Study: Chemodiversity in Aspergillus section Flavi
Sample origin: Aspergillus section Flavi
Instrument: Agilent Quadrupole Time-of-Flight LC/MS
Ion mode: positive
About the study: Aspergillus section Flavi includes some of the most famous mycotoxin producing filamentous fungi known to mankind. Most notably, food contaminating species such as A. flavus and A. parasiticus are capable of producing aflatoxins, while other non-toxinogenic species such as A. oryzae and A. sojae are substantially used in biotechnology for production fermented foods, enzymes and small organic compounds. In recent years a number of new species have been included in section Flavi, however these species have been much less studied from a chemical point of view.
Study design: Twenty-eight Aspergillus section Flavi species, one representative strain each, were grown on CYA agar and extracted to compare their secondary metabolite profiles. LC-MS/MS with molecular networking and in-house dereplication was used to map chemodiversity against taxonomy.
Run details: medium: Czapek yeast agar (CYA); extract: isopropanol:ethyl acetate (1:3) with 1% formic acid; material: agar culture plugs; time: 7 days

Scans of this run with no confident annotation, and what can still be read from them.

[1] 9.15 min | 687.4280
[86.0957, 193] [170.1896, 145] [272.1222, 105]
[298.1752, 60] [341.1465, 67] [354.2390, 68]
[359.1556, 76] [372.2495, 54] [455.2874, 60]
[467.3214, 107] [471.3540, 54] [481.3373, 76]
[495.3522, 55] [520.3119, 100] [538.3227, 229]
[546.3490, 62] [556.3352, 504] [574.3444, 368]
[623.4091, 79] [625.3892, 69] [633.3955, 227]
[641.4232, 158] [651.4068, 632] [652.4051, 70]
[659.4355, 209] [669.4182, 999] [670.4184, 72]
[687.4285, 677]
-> Mass differences fit H2O to 669.4182, CO to 659.4355, 2 H2O to 651.4068, 3 H2O to 633.3955. Fragments with one fitting formula: 170.1896 C11H24N+, 86.0957 C5H12N+. Possible markers: 86.0957 (leucine or isoleucine immonium).

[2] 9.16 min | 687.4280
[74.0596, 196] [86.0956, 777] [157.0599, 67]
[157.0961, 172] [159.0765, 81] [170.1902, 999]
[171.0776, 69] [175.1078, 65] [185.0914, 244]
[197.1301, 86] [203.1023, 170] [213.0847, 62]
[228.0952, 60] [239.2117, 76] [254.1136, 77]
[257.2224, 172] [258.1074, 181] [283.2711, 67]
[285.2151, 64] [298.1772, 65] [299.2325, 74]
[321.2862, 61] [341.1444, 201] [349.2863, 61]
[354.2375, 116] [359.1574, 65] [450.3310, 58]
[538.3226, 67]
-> Fragments with one fitting formula: 170.1902 C11H24N+, 157.0599 C6H9N2O3+, 86.0956 C5H12N+, 74.0596 C3H8NO+. Possible markers: 86.0956 (leucine or isoleucine immonium).

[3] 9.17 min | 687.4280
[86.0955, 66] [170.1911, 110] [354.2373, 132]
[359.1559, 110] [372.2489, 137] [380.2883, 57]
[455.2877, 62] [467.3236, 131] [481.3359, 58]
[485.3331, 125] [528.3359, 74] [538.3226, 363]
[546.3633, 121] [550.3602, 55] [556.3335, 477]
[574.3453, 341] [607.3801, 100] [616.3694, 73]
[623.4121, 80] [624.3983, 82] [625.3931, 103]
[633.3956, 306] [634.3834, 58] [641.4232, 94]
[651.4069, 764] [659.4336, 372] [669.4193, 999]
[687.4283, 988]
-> Mass differences fit H2O to 669.4193, CO to 659.4336, 2 H2O to 651.4069, 3 H2O to 633.3956. Fragments with one fitting formula: 86.0955 C5H12N+.

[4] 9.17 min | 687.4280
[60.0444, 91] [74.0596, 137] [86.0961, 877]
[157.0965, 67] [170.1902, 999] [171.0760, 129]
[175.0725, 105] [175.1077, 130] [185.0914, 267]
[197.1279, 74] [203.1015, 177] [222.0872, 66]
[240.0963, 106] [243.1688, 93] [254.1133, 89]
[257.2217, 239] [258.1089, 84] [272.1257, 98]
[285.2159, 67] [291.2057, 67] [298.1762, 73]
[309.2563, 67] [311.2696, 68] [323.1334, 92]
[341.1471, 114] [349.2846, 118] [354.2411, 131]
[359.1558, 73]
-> Fragments with one fitting formula: 171.0760 C7H11N2O3+, 170.1902 C11H24N+, 86.0961 C5H12N+, 74.0596 C3H8NO+, 60.0444 C2H6NO+. Possible markers: 86.0961 (leucine or isoleucine immonium).

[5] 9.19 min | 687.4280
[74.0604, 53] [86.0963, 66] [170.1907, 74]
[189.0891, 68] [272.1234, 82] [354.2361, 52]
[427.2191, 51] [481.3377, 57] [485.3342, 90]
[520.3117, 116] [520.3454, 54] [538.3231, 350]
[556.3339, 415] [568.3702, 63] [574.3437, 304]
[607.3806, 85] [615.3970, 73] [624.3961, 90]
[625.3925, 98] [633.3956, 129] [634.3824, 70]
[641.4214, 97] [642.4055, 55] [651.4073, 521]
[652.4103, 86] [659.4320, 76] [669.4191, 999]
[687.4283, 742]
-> Mass differences fit H2O to 669.4191, 2 H2O to 651.4073, 3 H2O to 633.3956. Fragments with one fitting formula: 170.1907 C11H24N+, 86.0963 C5H12N+, 74.0604 C3H8NO+.

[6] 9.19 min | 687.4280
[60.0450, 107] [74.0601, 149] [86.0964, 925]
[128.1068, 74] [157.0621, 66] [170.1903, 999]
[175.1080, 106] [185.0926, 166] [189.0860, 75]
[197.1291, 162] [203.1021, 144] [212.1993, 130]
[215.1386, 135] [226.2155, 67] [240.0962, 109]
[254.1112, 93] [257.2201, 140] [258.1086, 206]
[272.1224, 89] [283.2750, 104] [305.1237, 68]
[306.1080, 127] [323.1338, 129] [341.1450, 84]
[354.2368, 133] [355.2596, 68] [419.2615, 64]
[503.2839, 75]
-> Fragments with one fitting formula: 170.1903 C11H24N+, 128.1068 C7H14NO+, 86.0964 C5H12N+, 74.0601 C3H8NO+, 60.0450 C2H6NO+. Possible markers: 86.0964 (leucine or isoleucine immonium).

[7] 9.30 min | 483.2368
[40.9991, 66] [H2NaO+] [84.0799, 44] [C5H10N+] [134.0953, 121] [C9H12N+]
[136.0732, 118] [C6H11NNaO+] [164.0661, 49] [182.0802, 356] [C9H12NO3+]
[193.0584, 85] [C7H10N2NaO3+] [195.1126, 50] [C10H15N2O2+] [207.0498, 96] [C8H7N4O3+]
[207.0883, 75] [C12H12N2Na+] [207.1101, 50] [C9H16N2NaO2+] [211.1066, 46] [C10H15N2O3+]
[221.0672, 104] [231.0961, 123] [C10H14N3NaO2+•] [235.1042, 85] [C10H16N2NaO3+]
[235.1249, 32] [236.0921, 70] [C13H13N2NaO+•] [240.1346, 36]
[244.1355, 51] [283.1041, 48] [C14H16N2NaO3+] [291.1450, 93]
[325.1530, 141] [342.1591, 116] [C22H20N3O+] [345.1321, 73]
[348.1059, 85] [349.1623, 76] [C18H22N4NaO2+] [350.1508, 36]
[483.2365, 999] [C27H32N4NaO3+ precursor]
-> Ion formula probably C27H32N4NaO3+. This ion alone may not settle the call. (p = 0.67)

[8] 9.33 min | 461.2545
[72.0809, 109] [C4H10N+] [91.0543, 16] [105.0698, 14]
[114.0911, 111] [C6H12NO+] [119.0729, 32] [134.0967, 999] [C9H12N+]
[135.0999, 18]
-> Tentatively Aspergillamide E, CC(=O)NC(C(=O)N(C)C(Cc1ccccc1)C(=O)NC=Cc1c[nH]c2ccccc12)C(C)C or a related isomer (C27H32N4O3, [M+H]+). (p = 0.57).
Ranked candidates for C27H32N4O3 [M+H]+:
- Aspergillamide E, CC(=O)NC(C(=O)N(C)C(Cc1ccccc1)C(=O)NC=Cc1c[nH]c2ccccc12)C(C)C: 0.57
- none of these: 0.43

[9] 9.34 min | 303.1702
[72.0805, 163] [C4H10N+] [114.0911, 166] [C6H12NO+] [119.0728, 16]
[134.0966, 999] [C9H12N+] [142.0845, 18]
-> Ion formula probably C17H23N2O3+. (p = 0.83)

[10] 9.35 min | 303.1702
[72.0806, 126] [C4H10N+] [114.0910, 171] [C6H12NO+] [119.0728, 15]
[134.0965, 999] [C9H12N+] [142.0869, 20]
-> Ion formula probably C17H23N2O3+. (p = 0.83)

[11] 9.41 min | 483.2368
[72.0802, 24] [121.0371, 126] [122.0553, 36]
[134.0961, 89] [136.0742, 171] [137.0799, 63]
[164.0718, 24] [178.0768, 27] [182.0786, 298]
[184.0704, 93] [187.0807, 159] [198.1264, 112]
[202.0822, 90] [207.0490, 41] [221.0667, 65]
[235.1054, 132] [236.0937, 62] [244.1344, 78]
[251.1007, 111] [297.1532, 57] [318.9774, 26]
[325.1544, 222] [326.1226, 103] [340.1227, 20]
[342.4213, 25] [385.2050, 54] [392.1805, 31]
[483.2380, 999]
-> Fragments with one fitting formula: 134.0961 C9H12N+, 72.0802 C4H10N+.

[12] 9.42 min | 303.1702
[55.0539, 17] [72.0804, 141] [C4H10N+] [114.0911, 166] [C6H12NO+]
[134.0965, 999] [C9H12N+] [134.1564, 20] [135.1000, 21]
[142.0867, 27]
-> Ion formula probably C17H23N2O3+. (p = 0.83)

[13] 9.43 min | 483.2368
[71.0434, 131] [82.0260, 436] [C2H5NNaO+] [91.0541, 101] [C7H7+]
[94.0716, 77] [95.0353, 32] [134.0963, 341] [C9H12N+]
[136.0719, 90] [180.0667, 287] [C12H8N2+•] [180.1174, 24]
[182.0795, 350] [C7H10N4O2+•] [195.1110, 298] [195.1862, 28] [C12H23N2+]
[218.1276, 26] [231.0992, 104] [C12H16NaO3+] [235.1043, 696] [C10H16N2NaO3+]
[244.1328, 43] [C15H18NO2+] [291.2621, 65] [325.1515, 155] [C17H22N2NaO3+]
[327.0399, 41] [334.1518, 100] [C18H21N3NaO2+] [340.4219, 61]
[342.1571, 301] [C20H21N3NaO+] [349.1581, 59] [352.1388, 219]
[377.1497, 40] [C25H22NaO2+] [378.1518, 173] [481.6663, 25]
[483.2346, 999] [C27H32N4NaO3+ precursor]
-> Ion formula probably C27H32N4NaO3+. This ion alone may not settle the call. (p = 0.67)

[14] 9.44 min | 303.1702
[72.0808, 139] [C4H10N+] [114.0907, 165] [C6H12NO+] [117.0698, 13]
[119.0717, 20] [134.0965, 999] [C9H12N+] [134.1530, 12]
[142.0857, 14]
-> Ion formula probably C17H23N2O3+. (p = 0.83)

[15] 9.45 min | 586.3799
[140.0688, 412] [C5H8N4O+•] [140.1836, 13] [140.9051, 19]
[240.0951, 51] [285.2154, 32] [C15H29N2O3+] [302.1704, 21] [C13H24N3O5+]
[354.2360, 12] [380.2898, 19] [C21H38N3O3+] [398.3000, 14]
[440.3089, 33] [445.3009, 32] [C21H41N4O6+] [455.2848, 60] [C22H39N4O6+]
[455.3038, 42] [C19H43N4O8+] [473.2979, 65] [497.3275, 26]
[499.3496, 27] [C25H47N4O6+] [505.3353, 47] [C27H45N4O5+] [525.0537, 13]
[532.3499, 14] [540.3805, 37] [550.3574, 77] [C28H48N5O6+]
[551.2000, 15] [558.3843, 89] [C27H52N5O7+] [559.3833, 14]
[565.4424, 13] [568.3721, 275] [C28H50N5O7+] [583.1896, 12]
[586.3811, 999] [C28H52N5O8+ precursor]
-> C28H52N5O8+; most likely C28H51N5O8 as [M+H]+. No structure assigned. Class: Carboxylic acids and derivatives. A better scan would help confirm this. (p = 0.93)
